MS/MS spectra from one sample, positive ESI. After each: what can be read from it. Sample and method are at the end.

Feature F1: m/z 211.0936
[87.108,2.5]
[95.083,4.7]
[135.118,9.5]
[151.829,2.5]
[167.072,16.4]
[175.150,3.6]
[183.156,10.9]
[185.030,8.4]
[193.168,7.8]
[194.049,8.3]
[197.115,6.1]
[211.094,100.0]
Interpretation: Tentative composition C9H16NaO4+. A better scan would help confirm this. Retention 196 s.

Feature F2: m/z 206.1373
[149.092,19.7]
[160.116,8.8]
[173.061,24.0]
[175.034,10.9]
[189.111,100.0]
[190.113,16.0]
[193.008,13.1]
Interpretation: Neutral losses: NH3 to 189.111. Ion formula C9H20NO4+; adduct and structure open. A better scan would help confirm this. Retention 196 s.

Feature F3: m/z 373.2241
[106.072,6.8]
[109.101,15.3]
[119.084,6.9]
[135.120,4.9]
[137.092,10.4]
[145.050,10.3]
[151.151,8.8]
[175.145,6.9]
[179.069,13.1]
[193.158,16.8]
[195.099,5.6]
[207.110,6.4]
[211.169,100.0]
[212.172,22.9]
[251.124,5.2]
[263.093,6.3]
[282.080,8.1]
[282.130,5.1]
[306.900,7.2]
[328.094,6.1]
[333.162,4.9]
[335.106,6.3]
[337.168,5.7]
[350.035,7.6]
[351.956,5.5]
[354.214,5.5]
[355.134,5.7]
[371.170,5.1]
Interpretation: Neutral losses: C6H10O5 to 211.169. Fragment formulas: 211.169 C13H23O2+, 193.158 C13H21O+, 109.101 C8H13+. Ion C19H33O7+, likely [M+H]+ of C19H32O7; structure open. Likely class: Fatty Acyls. Retention 196 s.

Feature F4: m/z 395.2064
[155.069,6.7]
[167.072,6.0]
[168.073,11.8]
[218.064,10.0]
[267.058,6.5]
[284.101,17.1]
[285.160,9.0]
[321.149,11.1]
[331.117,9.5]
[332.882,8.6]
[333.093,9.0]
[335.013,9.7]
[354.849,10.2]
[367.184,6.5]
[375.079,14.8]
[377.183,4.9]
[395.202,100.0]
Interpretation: Tentative composition C19H32NaO7+. This ion alone may not settle the call. Retention 197 s.

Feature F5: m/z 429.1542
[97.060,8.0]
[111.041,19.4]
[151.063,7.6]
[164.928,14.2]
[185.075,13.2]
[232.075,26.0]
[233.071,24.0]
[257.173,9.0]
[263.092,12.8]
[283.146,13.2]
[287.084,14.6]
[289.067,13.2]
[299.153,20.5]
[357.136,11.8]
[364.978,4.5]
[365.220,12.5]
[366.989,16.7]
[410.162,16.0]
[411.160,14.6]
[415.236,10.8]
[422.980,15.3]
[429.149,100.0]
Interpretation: Tentative composition C21H26NaO8+. A better scan would help confirm this. Some main peaks are unassigned, so the spectrum may be mixed. Retention 199 s.

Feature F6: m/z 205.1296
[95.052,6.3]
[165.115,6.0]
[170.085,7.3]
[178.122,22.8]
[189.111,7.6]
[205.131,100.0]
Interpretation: Tentative composition C10H18N2NaO+. A better scan would help confirm this. Retention 201 s.

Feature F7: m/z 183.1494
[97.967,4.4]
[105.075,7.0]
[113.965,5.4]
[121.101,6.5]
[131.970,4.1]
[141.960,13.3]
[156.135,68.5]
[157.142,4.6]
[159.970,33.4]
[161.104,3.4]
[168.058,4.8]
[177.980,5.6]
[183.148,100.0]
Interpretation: Ion formula C10H19N2O+; adduct and structure open. A better scan would help confirm this. Some main peaks are unassigned, so the spectrum may be mixed. Retention 202 s.

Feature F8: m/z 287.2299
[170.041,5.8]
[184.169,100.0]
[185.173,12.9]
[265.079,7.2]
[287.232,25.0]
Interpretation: Likely carboxymethyl-dimethyl-[3-(octanoylamino)propyl]azanium, CCCCCCCC(=O)NCCC[N+](C)(C)CC(=O)[O-] (C15H30N2O3, [M+H]+). Retention 202 s.
Chance of each structure for C15H30N2O3 [M+H]+: carboxymethyl-dimethyl-[3-(octanoylamino)propyl]azanium, CCCCCCCC(=O)NCCC[N+](C)(C)CC(=O)[O-] 80%; not listed 20%

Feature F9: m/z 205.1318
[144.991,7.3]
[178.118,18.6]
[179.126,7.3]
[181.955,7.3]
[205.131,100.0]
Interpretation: Tentative composition C10H18N2NaO+. A better scan would help confirm this. Retention 202 s.

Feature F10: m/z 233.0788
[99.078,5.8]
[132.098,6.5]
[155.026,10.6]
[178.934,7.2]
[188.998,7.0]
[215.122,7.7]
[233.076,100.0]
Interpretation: Ion formula C11H14NaO4+; adduct and structure open. A better scan would help confirm this. Retention 204 s.

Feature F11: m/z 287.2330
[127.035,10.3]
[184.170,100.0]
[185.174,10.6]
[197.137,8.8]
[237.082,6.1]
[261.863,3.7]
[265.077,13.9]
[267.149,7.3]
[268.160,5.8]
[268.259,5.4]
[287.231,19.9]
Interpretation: Likely carboxymethyl-dimethyl-[3-(octanoylamino)propyl]azanium, CCCCCCCC(=O)NCCC[N+](C)(C)CC(=O)[O-] (C15H30N2O3, [M+H]+). A better scan would help confirm this. Retention 204 s.
Chance of each structure for C15H30N2O3 [M+H]+: carboxymethyl-dimethyl-[3-(octanoylamino)propyl]azanium, CCCCCCCC(=O)NCCC[N+](C)(C)CC(=O)[O-] 77%; not listed 23%

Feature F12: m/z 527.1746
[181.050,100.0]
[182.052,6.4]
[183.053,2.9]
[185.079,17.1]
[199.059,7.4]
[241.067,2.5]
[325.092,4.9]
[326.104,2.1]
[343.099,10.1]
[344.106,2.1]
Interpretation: Tentatively COc1cc(C(=O)OCC2OC(Oc3cc(OC)c(OC)c(OC)c3)C(O)C(O)C2O)cc(OC)c1O or a related isomer (C24H30O13, [M+H]+). Likely class: Tannins. Retention 205 s.
Chance of each structure for C24H30O13 [M+H]+: COc1cc(C(=O)OCC2OC(Oc3cc(OC)c(OC)c(OC)c3)C(O)C(O)C2O)cc(OC)c1O 12%; COc1cc(OC)c(OC2OC(COC(=O)c3cc(OC)c(O)c(OC)c3)C(O)C(O)C2O)c(OC)c1 (in silico) 4%; not listed 84%

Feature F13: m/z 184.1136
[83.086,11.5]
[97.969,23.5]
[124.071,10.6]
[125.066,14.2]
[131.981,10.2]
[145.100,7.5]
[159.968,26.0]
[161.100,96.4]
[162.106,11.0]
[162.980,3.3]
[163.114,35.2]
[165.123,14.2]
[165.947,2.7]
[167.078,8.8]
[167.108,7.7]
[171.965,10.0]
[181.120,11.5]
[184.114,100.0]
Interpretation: Formula: undetermined. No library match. Retention 206 s.

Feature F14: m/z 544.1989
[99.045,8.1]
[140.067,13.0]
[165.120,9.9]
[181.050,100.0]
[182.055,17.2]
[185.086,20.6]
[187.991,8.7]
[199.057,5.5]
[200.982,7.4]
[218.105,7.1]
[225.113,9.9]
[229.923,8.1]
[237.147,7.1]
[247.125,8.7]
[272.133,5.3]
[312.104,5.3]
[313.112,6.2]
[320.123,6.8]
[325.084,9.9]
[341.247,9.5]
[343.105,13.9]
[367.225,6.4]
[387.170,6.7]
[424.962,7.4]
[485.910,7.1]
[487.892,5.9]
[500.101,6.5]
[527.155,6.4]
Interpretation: Tentatively COc1cc(C(=O)OCC2OC(Oc3cc(OC)c(OC)c(OC)c3)C(O)C(O)C2O)cc(OC)c1O or a related isomer (C24H30O13, [M+NH4]+). Likely class: Tannins. A better scan would help confirm this. Retention 206 s.
Chance of each structure for C24H30O13 [M+NH4]+: COc1cc(C(=O)OCC2OC(Oc3cc(OC)c(OC)c(OC)c3)C(O)C(O)C2O)cc(OC)c1O 17%; COc1cc(C(=O)OCC2OC(Oc3c(OC)cc(CO)cc3OC)C(O)C(O)C2O)cc(OC)c1O (in silico) 6%; COc1cc(OC)c(OC2OC(COC(=O)c3cc(OC)c(O)c(OC)c3)C(O)C(O)C2O)c(OC)c1 (in silico) 3%; not listed 74%

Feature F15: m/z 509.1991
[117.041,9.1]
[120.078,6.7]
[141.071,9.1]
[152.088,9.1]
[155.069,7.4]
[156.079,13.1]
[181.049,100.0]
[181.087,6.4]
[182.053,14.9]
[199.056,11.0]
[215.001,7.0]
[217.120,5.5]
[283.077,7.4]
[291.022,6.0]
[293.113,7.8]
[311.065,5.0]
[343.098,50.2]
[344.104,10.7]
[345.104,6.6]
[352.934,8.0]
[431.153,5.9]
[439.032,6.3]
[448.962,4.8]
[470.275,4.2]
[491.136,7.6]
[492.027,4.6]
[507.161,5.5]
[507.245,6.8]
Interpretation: Tentative composition C25H33O11+. A better scan would help confirm this. Retention 207 s.

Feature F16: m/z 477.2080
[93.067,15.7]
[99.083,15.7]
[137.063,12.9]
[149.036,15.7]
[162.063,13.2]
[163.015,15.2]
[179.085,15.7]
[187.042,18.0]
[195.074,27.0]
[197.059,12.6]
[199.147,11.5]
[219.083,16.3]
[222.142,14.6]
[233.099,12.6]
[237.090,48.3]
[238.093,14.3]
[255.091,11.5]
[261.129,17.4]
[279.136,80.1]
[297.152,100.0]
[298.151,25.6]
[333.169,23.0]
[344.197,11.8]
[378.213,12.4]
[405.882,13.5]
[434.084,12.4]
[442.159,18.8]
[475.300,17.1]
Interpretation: Ion formula C25H33O9+; adduct and structure open. A better scan would help confirm this. Retention 208 s.

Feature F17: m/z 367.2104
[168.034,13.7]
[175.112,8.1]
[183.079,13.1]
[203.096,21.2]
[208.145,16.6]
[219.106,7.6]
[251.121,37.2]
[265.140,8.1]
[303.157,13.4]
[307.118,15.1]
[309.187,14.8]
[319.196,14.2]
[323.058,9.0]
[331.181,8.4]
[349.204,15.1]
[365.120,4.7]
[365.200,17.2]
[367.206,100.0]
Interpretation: Tentative composition C18H32NaO6+. A better scan would help confirm this. Retention 209 s.

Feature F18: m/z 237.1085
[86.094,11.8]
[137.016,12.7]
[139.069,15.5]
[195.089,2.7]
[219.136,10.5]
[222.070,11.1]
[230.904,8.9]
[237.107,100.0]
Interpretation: Tentative composition C11H18NaO4+. This ion alone may not settle the call. Retention 218 s.

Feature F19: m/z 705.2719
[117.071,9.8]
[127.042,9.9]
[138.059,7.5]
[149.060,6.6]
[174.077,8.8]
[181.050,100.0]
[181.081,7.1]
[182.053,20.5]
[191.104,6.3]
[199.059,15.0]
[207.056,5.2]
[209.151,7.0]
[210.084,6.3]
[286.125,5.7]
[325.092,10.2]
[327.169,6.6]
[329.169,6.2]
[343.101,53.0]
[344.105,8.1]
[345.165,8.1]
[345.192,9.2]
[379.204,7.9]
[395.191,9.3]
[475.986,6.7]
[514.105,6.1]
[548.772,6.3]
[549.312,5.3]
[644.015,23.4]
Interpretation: Ion C35H45O15+, likely [M+H]+ of C35H44O15; structure open. Likely class: Lignan glycosides. A better scan would help confirm this. Retention 218 s.
Chance of each structure for C35H44O15 [M+H]+: COc1cc(CC(CO)C(CO)Cc2ccc(OC3OC(COC(=O)c4cc(OC)c(O)c(OC)c4)C(O)C(O)C3O)c(OC)c2)ccc1O (in silico) 13%; not listed 87%

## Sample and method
Source: Homo sapiens
Instrument: maXis
Preparation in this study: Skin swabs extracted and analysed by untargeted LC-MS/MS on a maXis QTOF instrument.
Clinical group: healthy
Material: skin swab
Project: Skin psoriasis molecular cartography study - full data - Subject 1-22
